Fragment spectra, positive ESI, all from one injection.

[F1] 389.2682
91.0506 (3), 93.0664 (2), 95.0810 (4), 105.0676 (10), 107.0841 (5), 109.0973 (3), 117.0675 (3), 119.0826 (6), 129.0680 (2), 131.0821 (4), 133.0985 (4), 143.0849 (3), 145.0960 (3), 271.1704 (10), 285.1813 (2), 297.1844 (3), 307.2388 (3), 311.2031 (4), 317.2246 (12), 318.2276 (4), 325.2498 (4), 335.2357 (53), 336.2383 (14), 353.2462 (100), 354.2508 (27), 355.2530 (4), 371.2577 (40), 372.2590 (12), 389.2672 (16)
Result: Ion C24H37O4+, likely [M+H]+ of C24H36O4; structure open. Class: Steroids and steroid derivatives. (p = 0.80). tR 900 s.
Annotated peaks: 389.2672 C24H37O4+ precursor | 371.2577 C24H35O3+ | 353.2462 C24H33O2+ | 335.2357 C24H31O+ | 317.2246 C24H29+ | 271.1704 C18H23O2+ | 107.0841 C8H11+ | 105.0676 C8H9+

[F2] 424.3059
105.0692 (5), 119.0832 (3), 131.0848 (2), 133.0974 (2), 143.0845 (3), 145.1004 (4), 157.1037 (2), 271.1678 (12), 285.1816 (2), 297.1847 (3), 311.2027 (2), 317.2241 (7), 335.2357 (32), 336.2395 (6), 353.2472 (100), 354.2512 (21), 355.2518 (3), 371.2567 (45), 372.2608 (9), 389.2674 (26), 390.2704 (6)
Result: Ion C24H42NO5+, likely [M+NH4]+ of C24H38O5; structure open. Class: Steroids and steroid derivatives. (p = 0.94). tR 900 s.
Annotated peaks: 389.2674 C24H37O4+ | 371.2567 C24H35O3+ | 353.2472 C24H33O2+ | 335.2357 C24H31O+ | 105.0692 C8H9+
Ranked candidates for C24H38O5 [M+NH4]+: 7-Ketodeoxycholic acid, CC(CCC(=O)O)C1CCC2C3C(=O)CC4CC(O)CCC4(C)C3CC(O)C12C 30% | CC(CCC(=O)O)C1CCC2C3C(O)CC4CC(O)CCC4(C)C3C(=O)CC12C 4% | other 66%

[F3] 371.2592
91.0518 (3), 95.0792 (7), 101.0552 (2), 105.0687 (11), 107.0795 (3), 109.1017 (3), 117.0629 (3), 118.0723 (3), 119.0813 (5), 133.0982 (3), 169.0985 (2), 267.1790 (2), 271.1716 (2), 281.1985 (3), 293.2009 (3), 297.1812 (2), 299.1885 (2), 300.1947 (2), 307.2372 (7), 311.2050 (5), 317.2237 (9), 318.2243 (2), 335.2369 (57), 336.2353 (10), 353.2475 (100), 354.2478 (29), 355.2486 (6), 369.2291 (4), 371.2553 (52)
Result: Tentative composition C24H35O3+. May be an in-source fragment. (p = 0.89). tR 905 s.
Annotated peaks: 371.2553 C24H35O3+ precursor | 353.2475 C24H33O2+ | 335.2369 C24H31O+ | 317.2237 C24H29+ | 307.2372 C23H31+ | 105.0687 C8H9+

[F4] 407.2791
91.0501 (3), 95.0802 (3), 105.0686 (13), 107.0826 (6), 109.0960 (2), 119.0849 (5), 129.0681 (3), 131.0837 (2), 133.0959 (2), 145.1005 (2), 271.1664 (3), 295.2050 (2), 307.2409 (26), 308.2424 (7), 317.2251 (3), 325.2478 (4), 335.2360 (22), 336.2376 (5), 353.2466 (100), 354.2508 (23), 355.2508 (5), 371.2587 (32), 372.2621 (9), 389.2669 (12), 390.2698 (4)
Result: Tentatively 3-alpha-7-beta-12-keto, CC(CCC(=O)O)C1CCC2C3C(O)CC4CC(O)CCC4(C)C3CC(=O)C12C (C24H38O5, [M+H]+). Class: Steroids and steroid derivatives. (p = 0.63). tR 907 s.
Annotated peaks: 389.2669 C24H37O4+ | 371.2587 C24H35O3+ | 353.2466 C24H33O2+ | 335.2360 C24H31O+ | 325.2478 C23H33O+ | 307.2409 C23H31+ | 119.0849 C9H11+ | 105.0686 C8H9+
Ranked candidates for C24H38O5 [M+H]+: 3-alpha-7-beta-12-keto, CC(CCC(=O)O)C1CCC2C3C(O)CC4CC(O)CCC4(C)C3CC(=O)C12C 63% | 3alpha,12beta-Dihydroxy-11-oxo-5beta-cholan-24-oic Acid, CC(CCC(=O)O)C1CCC2C3CCC4CC(O)CCC4(C)C3C(=O)C(O)C12C 4% | 3alpha,9alpha-Dihydroxy-11-oxo-5beta-cholan-24-oic Acid, CC(CCC(=O)O)C1CCC2C3CCC4CC(O)CCC4(C)C3(O)C(=O)CC12C 3% | CC(CCC(=O)O)C1CCC2C3C(O)C(=O)C4CC(O)CCC4(C)C3CCC12C 3% | other 27%

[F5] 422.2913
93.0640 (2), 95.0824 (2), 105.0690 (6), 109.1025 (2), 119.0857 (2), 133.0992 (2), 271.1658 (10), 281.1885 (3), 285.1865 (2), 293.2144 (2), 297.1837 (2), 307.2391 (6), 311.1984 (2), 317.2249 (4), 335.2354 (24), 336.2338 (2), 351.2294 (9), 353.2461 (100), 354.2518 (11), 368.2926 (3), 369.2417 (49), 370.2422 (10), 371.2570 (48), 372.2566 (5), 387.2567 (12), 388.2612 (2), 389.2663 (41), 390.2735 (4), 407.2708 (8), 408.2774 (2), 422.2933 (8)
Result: Ion C24H40NO5+, likely [M+NH4]+ of C24H36O5; structure open. tR 911 s.

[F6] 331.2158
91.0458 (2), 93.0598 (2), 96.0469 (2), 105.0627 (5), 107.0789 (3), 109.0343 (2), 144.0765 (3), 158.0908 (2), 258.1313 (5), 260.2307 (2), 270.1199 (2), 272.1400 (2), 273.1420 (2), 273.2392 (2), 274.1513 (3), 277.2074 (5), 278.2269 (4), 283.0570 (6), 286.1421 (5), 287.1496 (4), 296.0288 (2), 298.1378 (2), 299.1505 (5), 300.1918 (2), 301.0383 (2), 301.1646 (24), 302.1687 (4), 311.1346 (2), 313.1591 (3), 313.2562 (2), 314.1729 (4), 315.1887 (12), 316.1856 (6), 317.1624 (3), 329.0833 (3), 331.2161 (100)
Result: Tentative composition C23H27N2+. This scan alone may not settle the call. tR 915 s.

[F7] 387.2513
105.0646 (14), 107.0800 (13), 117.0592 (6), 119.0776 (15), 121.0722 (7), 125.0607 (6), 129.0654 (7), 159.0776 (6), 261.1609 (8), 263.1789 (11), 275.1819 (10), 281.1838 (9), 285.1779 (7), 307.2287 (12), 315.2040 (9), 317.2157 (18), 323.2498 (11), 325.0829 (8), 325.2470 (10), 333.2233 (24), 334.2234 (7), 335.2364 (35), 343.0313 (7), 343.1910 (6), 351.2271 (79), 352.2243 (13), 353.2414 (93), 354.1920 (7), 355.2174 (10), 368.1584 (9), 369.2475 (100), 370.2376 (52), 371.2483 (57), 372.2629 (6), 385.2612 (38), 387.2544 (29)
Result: Tentative composition C24H35O4+. This scan alone may not settle the call. Some main peaks are unassigned, so the spectrum may be mixed. tR 916 s.

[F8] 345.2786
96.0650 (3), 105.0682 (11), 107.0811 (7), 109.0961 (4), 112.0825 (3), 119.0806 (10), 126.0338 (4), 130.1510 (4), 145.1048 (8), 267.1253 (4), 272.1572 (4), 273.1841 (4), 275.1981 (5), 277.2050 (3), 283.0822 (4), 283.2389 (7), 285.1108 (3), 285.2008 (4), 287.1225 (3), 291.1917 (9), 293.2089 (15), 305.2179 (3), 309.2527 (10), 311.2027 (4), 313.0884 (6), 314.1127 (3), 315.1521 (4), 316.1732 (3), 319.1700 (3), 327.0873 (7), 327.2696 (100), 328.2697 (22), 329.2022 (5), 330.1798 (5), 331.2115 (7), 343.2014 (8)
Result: Tentative composition C23H37O2+. (p = 0.86). tR 925 s.
Annotated peaks: 327.2696 C23H35O+ | 309.2527 C23H33+ | 283.2389 C21H31+ | 275.1981 C18H27O2+ | 273.1841 C18H25O2+ | 105.0682 C8H9+
Ranked candidates for C23H36O2 [M+H]+: Dimepregnen, CC(=O)C1C(C)CC2C3CC(C)C4=CC(O)CCC4(C)C3CCC21C 25% | CC12CCC(O)CC1CCC1C2CCC23CCCC4(CO4)C2CCC13 7% | CC12CCC3C4CCC5CC(=O)CCC54CCC3C1(C)CCC(O)C2 4% | other 64%

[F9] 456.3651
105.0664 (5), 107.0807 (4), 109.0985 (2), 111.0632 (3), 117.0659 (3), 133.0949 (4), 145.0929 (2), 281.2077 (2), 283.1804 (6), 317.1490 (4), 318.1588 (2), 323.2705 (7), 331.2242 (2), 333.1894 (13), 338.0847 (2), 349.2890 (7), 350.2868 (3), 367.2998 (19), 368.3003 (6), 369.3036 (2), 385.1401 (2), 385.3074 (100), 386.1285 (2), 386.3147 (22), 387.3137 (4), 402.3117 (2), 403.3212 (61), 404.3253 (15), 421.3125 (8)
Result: [M+NH4]+ of C26H46O5; a weak lead is CC(O)C(O)CCC(C)C1CCC2C3C(O)CC4CC(O)CCC4(C)C3CC(O)C12C or something close to it. Class: Steroids and steroid derivatives. (p = 0.52). tR 935 s.
Annotated peaks: 403.3212 C26H43O3+ | 385.3074 C26H41O2+ | 367.2998 C26H39O+ | 349.2890 C19H41O5+ | 323.2705 C24H35+
Ranked candidates for C26H46O5 [M+NH4]+: CC(O)C(O)CCC(C)C1CCC2C3C(O)CC4CC(O)CCC4(C)C3CC(O)C12C 26% | CC(CCC(O)CCO)C1CCC2C3C(O)CC4CC(O)CCC4(C)C3CC(O)C12C 15% | other 59%

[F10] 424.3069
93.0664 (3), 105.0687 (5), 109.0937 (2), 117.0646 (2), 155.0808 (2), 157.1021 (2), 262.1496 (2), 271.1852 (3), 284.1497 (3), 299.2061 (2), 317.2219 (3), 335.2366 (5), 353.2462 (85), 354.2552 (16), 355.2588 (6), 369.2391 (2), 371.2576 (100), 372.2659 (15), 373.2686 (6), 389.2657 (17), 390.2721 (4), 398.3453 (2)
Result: Ion C24H42NO5+, likely [M+NH4]+ of C24H38O5; structure open. Class: Steroids and steroid derivatives. (p = 0.95). tR 952 s.
Annotated peaks: 389.2657 C24H37O4+ | 371.2576 C24H35O3+ | 353.2462 C24H33O2+ | 335.2366 C24H31O+ | 105.0687 C8H9+
Ranked candidates for C24H38O5 [M+NH4]+: 7-Ketodeoxycholic acid, CC(CCC(=O)O)C1CCC2C3C(=O)CC4CC(O)CCC4(C)C3CC(O)C12C 30% | CC(CCC(=O)O)C1CCC2C3C(O)CC4CC(O)CCC4(C)C3C(=O)CC12C 4% | other 66%

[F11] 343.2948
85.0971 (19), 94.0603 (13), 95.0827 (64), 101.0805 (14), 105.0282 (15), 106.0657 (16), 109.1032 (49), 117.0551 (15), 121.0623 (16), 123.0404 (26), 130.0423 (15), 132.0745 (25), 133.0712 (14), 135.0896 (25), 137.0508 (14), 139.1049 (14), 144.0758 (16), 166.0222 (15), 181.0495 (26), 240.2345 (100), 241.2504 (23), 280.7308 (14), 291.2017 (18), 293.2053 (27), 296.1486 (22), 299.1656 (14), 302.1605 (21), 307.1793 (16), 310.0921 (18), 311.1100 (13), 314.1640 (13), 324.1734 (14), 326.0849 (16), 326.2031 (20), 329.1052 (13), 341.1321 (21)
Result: Tentative composition C19H39N2O3+. Some main peaks are unassigned, so the spectrum may be mixed. tR 959 s.

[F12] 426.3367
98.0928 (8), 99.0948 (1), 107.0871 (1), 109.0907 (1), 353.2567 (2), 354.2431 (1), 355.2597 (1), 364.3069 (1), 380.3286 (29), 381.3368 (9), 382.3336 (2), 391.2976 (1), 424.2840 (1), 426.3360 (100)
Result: Tentative composition C28H44NO2+. (p = 0.89). tR 968 s.
Annotated peaks: 426.3360 C28H44NO2+ precursor | 380.3286 C27H42N+

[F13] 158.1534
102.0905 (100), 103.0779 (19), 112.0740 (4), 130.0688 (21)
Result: Ion C9H20NO+, likely [M+H]+ of C9H19NO; structure open. (p = 0.83). tR 977 s.
Annotated peaks: 102.0905 C5H12NO+

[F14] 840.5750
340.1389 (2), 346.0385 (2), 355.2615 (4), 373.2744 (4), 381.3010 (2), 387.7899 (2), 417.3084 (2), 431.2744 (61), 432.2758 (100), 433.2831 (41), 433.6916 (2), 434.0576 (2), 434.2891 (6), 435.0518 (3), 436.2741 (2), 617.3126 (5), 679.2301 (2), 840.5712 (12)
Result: Tentative composition C48H80NaO10+. The selected precursor is its M+1 isotope peak. (p = 0.79). tR 996 s.

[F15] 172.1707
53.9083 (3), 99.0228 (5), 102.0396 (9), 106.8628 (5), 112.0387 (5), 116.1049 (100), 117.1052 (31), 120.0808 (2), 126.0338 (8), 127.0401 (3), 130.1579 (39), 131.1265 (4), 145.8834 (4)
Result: Tentative composition C10H22NO+. This scan alone may not settle the call. (p = 0.72). tR 1010 s.
Annotated peaks: 130.1579 C8H20N+ | 116.1049 C6H14NO+

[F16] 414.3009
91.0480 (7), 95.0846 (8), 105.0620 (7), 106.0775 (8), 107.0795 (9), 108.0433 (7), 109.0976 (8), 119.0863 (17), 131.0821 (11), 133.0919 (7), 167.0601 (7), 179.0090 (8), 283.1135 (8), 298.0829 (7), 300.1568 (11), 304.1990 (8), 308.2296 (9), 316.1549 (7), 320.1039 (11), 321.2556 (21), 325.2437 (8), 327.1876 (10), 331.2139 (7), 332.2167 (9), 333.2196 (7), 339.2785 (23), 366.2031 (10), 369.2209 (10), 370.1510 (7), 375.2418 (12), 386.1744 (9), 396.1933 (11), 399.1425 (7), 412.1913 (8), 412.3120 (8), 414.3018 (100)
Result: Ion formula C26H40NO3+; adduct and structure open. This ion alone may not settle the call. tR 1011 s.

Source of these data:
Source: Bacteria (unidentified marine isolate)
Mass spectrometer: micrOTOF-Q II
Run details: setting: cnidarian-associated; insecticidal activity class: C; method: C18 reverse phase, ESI positive, micrOTOF-Q II; material: bacterial culture extract; medium: A1 liquid medium; extract: ethyl acetate
Project: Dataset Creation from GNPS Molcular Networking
